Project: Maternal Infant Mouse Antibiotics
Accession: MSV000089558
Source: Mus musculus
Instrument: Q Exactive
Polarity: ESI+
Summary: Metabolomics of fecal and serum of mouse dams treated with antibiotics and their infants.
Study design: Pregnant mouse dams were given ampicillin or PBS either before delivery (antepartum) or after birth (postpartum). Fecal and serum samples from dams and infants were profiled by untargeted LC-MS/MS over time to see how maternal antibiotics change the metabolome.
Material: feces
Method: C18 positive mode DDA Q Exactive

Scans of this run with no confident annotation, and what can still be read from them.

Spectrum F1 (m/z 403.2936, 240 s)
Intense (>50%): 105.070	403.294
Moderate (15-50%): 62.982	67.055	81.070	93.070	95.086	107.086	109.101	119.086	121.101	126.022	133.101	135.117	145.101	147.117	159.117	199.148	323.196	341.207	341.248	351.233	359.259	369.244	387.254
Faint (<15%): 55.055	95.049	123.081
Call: Tentative composition C22H40N2NaO3+. This ion alone may not settle the call.
Peak formulas, by exact mass: 403.294 precursor; 199.148 C15H19+; 159.117 C12H15+; 147.117 C11H15+; 145.101 C11H13+; 135.117 C10H15+; 133.101 C10H13+; 123.081 C8H11O+; 119.086 C9H11+; 109.101 C8H13+; 107.086 C8H11+; 105.070 C8H9+; 95.086 C7H11+; 95.049 C6H7O+; 93.070 C7H9+; 81.070 C6H9+; 67.055 C5H7+; 55.055 C4H7+

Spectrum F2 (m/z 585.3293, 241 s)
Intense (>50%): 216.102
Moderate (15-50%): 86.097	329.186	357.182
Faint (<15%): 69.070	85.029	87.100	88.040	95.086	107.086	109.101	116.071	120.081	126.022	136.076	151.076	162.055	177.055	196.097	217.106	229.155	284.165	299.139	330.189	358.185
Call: Low-mass fragments fit 116.071 C5H10NO2+, 86.097 C5H12N+. Formula candidates: C31H45N4O7+, score 0.21.

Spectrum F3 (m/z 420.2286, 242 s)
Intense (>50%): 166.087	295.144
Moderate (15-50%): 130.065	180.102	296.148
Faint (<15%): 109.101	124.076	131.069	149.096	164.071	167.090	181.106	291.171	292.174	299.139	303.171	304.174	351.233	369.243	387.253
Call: Tentative composition C25H30N3O3+.
Peak formulas, by exact mass: 303.171 C17H23N2O3+; 295.144 C18H19N2O2+; 291.171 C16H23N2O3+; 180.102 C10H14NO2+; 166.087 C9H12NO2+; 130.065 C9H8N+

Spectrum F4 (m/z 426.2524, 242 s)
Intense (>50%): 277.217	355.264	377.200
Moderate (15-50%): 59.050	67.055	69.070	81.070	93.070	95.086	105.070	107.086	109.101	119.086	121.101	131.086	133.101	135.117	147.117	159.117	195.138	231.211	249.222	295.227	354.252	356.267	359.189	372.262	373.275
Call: C19H40NO7S+; most likely C19H36O7S as [M+NH4]+. No structure assigned.
Peak formulas, by exact mass: 377.200 C18H33O6S+; 359.189 C18H31O5S+; 295.227 C18H31O3+; 277.217 C18H29O2+; 249.222 C17H29O+; 231.211 C17H27+; 195.138 C12H19O2+; 159.117 C12H15+; 147.117 C11H15+; 135.117 C10H15+; 133.101 C10H13+; 131.086 C10H11+; 119.086 C9H11+; 109.101 C8H13+; 107.086 C8H11+; 105.070 C8H9+; 95.086 C7H11+; 93.070 C7H9+; 81.070 C6H9+; 69.070 C5H9+; 67.055 C5H7+; 59.050 C3H7O+

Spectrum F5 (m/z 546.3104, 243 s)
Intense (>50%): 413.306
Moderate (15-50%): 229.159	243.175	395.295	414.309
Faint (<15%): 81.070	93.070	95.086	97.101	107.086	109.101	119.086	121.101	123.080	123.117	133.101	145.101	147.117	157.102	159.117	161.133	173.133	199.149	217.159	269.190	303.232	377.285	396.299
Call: Tentative composition C27H48NO8S+.

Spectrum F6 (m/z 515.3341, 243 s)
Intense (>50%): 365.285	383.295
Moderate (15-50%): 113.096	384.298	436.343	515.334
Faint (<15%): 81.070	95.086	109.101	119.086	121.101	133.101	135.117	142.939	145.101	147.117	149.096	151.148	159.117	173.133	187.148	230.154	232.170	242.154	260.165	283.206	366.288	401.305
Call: Tentative composition C29H48NaO6+. This scan alone may not settle the call.
Peak formulas, by exact mass: 515.334 precursor; 401.305 C26H41O3+; 383.295 C26H39O2+; 365.285 C26H37O+; 283.206 C20H27O+; 187.148 C14H19+; 173.133 C13H17+; 159.117 C12H15+; 151.148 C11H19+; 149.096 C10H13O+; 147.117 C11H15+; 145.101 C11H13+; 135.117 C10H15+; 133.101 C10H13+; 119.086 C9H11+; 113.096 C7H13O+; 109.101 C8H13+; 95.086 C7H11+; 81.070 C6H9+

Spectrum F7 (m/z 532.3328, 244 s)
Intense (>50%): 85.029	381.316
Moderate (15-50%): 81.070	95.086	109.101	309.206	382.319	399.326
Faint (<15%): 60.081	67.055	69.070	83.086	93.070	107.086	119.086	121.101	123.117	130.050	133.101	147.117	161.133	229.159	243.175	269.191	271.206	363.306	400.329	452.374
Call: Low-mass fragments fit 161.133 C12H17+, 147.117 C11H15+, 133.101 C10H13+, 130.050 C5H8NO3+, 123.117 C9H15+, 119.086 C9H11+, 109.101 C8H13+, 107.086 C8H11+, 95.086 C7H11+, 93.070 C7H9+, 85.029 C4H5O2+, 83.086 C6H11+, 81.070 C6H9+, 69.070 C5H9+, 67.055 C5H7+, 60.081 C3H10N+.

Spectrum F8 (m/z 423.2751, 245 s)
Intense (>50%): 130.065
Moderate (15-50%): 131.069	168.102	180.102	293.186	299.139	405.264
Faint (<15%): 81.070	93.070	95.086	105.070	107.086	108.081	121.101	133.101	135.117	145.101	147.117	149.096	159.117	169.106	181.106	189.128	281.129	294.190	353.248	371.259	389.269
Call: Composition C24H39O6+; not identified further. This scan alone may not settle the call. Some main peaks are unassigned, so the spectrum may be mixed.
